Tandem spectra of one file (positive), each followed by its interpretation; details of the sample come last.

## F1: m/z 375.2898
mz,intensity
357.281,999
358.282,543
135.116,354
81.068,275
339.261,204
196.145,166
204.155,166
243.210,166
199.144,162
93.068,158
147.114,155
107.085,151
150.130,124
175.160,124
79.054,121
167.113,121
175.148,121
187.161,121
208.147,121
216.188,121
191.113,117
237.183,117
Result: The ion is C24H39O3+. Some main peaks are unassigned, so the spectrum may be mixed. RT = 247 s

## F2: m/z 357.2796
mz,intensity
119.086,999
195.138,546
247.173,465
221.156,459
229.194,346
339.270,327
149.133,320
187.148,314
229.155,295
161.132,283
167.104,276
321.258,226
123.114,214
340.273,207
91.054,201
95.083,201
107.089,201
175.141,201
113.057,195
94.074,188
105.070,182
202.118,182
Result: Neutral losses: 2 H2O to 321.258. Small ions: 161.132 C12H17+, 149.133 C11H17+, 119.086 C9H11+, 105.070 C8H9+, 91.054 C7H7+. Commonly read as 91.054 (benzyl or tropylium), though other structures fit. RT = 253 s

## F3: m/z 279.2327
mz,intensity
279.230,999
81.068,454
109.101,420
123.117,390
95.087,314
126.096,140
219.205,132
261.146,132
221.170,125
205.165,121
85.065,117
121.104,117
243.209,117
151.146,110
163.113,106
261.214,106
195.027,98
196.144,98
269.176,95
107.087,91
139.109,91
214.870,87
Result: The ion is C18H31O2+. RT = 274 s

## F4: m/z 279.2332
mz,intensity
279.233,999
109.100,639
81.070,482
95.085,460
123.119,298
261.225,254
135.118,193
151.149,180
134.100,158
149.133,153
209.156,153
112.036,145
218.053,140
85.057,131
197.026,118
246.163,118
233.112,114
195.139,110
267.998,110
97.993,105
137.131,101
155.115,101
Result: The ion is C18H31O2+. RT = 275 s

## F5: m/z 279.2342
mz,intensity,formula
279.231,999,C18H31O2+ (precursor)
95.086,420,C7H11+ (C11H20O2 lost)
137.133,290,C10H17+ (C8H14O2 lost)
81.069,260,C6H9+ (C12H22O2 lost)
123.113,200,
195.139,195,C12H19O2+ (C6H12 lost)
177.125,165,
188.152,165,
233.950,165,
145.095,150,
181.121,145,C11H17O2+ (C7H14 lost)
110.105,130,
97.102,125,C7H13+ (C11H18O2 lost)
109.102,120,C8H13+ (C10H18O2 lost)
80.949,70,
Result: Tentative composition C18H31O2+. This scan alone may not settle the call. RT = 286 s

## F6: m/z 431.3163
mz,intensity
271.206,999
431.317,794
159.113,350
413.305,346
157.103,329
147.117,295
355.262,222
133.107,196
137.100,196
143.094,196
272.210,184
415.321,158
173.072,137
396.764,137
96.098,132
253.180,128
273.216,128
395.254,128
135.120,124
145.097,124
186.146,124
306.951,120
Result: The ion is C27H43O4+. RT = 296 s

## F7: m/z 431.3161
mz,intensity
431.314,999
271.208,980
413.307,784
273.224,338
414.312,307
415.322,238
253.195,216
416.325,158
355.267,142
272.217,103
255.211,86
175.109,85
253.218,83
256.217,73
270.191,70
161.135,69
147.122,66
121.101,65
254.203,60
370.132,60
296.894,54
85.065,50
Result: The ion is C27H43O4+. RT = 297 s

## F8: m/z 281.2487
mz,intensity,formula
263.237,999,C18H31O+ (H2O lost)
245.227,872,C18H29+ (2 H2O lost)
97.101,787,C7H13+ (C11H20O2 lost)
83.086,672,C6H11+ (C12H22O2 lost)
147.117,435,C11H15+ (C7H18O2 lost)
165.125,360,
109.100,334,
81.070,306,C6H9+
179.145,268,
175.148,263,
246.226,247,
137.096,240,C9H13O+ (C9H20O lost)
181.160,230,C12H21O+ (C6H12O lost)
193.162,226,
111.116,223,C8H15+ (C10H18O2 lost)
167.142,212,C11H19O+ (C7H14O lost)
163.147,205,C12H19+ (C6H14O2 lost)
133.102,200,C10H13+ (C8H20O2 lost)
149.134,195,
264.239,195,
139.113,150,C9H15O+ (C9H18O lost)
225.188,146,
Result: C18H33O2+; most likely C18H32O2 as [M+H]+. No structure assigned. RT = 299 s

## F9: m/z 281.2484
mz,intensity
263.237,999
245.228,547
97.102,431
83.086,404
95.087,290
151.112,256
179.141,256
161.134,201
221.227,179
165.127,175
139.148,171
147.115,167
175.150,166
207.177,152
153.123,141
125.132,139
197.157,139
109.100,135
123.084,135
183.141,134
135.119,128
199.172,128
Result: The ion is C18H33O2+. This scan alone may not settle the call. RT = 300 s

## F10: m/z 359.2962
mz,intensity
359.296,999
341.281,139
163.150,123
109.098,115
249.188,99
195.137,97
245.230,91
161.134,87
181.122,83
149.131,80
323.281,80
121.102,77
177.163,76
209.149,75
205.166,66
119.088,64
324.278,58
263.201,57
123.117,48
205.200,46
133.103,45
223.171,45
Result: Tentative composition C24H39O2+. RT = 304 s

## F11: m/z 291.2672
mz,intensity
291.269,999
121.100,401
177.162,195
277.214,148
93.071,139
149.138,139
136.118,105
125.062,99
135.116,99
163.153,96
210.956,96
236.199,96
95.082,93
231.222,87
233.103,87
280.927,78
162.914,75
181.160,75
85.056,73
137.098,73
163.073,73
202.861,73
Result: Tentative composition C20H35O+. RT = 307 s

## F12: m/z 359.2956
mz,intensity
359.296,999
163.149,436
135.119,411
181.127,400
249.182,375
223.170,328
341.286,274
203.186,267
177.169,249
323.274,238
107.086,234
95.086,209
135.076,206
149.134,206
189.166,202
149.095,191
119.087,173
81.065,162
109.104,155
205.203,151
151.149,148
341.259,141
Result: The ion is C24H39O2+. Some main peaks are unassigned, so the spectrum may be mixed. RT = 309 s

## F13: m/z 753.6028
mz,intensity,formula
359.295,999,C24H39O2+
360.298,385,
163.149,251,C12H19+
149.135,191,
135.114,170,
95.083,168,
263.201,143,C17H27O2+
177.164,135,C13H21+
121.101,122,C9H13+
249.182,113,
209.157,104,
341.283,103,C24H37O+
195.138,99,C12H19O2+
205.159,95,C14H21O+
323.272,85,C24H35+
235.173,79,
109.103,72,
164.152,72,
189.165,72,
81.069,62,C6H9+
229.190,62,
250.189,60,
Result: The ion is C48H81O6+. This scan alone may not settle the call. RT = 312 s

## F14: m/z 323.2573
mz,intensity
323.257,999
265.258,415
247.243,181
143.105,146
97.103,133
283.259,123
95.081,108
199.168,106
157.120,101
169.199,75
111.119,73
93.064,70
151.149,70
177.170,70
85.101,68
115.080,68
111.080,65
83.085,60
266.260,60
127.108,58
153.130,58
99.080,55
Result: The ion is C20H35O3+. RT = 325 s

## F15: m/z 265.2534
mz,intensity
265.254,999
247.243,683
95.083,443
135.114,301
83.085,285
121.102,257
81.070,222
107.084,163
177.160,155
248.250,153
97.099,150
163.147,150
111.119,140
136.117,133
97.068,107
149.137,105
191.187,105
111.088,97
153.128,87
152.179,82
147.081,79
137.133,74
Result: The ion is C18H33O+. This scan alone may not settle the call. RT = 326 s

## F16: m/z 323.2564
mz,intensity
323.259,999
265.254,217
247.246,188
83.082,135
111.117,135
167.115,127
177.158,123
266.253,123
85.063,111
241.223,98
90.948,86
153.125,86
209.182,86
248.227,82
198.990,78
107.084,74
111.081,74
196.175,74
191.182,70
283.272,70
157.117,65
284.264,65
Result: Tentative composition C20H35O3+. This scan alone may not settle the call. RT = 327 s

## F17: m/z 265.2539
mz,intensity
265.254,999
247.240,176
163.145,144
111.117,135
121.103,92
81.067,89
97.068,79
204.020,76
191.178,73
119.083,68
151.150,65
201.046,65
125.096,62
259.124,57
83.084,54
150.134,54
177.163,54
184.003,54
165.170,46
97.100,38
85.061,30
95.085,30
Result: Small ions: 111.117 C8H15+. RT = 327 s

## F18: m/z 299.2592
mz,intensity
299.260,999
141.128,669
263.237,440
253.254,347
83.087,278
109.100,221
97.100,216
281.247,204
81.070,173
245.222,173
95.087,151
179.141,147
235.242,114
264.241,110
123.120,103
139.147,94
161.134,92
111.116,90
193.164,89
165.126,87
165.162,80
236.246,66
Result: Neutral losses: H2O to 281.247, 2 H2O to 263.237, CH2O2 to 253.254, CH2O2 + H2O to 235.242. Small ions: 111.116 C8H15+, 97.100 C7H13+, 81.070 C6H9+. RT = 338 s

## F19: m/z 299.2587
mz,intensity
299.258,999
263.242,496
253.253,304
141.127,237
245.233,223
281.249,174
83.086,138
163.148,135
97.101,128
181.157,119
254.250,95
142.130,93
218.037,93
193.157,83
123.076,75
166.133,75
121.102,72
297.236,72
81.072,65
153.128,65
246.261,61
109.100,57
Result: The ion is C18H35O3+. RT = 339 s

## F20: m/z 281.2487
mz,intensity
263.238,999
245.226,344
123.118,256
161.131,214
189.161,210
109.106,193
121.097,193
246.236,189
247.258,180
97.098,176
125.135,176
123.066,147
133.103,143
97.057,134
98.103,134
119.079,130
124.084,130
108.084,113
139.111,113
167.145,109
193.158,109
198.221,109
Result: The ion is C18H33O2+. Some main peaks are unassigned, so the spectrum may be mixed. RT = 387 s

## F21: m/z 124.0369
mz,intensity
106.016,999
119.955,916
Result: Tentative composition C4H7NNaO2+. This scan alone may not settle the call. RT = 404 s

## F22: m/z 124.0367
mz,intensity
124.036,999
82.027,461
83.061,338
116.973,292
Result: Tentative composition C4H7NNaO2+. This scan alone may not settle the call. RT = 438 s
